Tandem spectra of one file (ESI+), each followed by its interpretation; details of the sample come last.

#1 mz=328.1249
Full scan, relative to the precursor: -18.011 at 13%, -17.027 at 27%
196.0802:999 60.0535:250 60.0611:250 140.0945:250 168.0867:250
Unassigned. It comes off at 3.6 min.

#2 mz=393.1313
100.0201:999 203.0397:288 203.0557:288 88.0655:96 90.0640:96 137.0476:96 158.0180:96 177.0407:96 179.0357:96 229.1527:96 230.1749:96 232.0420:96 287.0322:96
Tentative formulas, best first: C15H25N2O8S+ (82% of fragment height). It comes off at 3.6 min.

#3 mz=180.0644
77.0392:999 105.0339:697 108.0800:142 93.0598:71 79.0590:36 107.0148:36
By mass alone: 77.0392 C6H5+. The spectrum may be mixed. It comes off at 3.6 min.

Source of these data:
Species: Homo sapiens
MS platform: ABI Sciex 6600 TripleTOF
Study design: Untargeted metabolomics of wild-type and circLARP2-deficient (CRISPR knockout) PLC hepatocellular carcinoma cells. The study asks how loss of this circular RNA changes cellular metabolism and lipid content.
Material: Cultured cells
Strain: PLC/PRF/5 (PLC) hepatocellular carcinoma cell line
Genotype: circLARP2 knockout
This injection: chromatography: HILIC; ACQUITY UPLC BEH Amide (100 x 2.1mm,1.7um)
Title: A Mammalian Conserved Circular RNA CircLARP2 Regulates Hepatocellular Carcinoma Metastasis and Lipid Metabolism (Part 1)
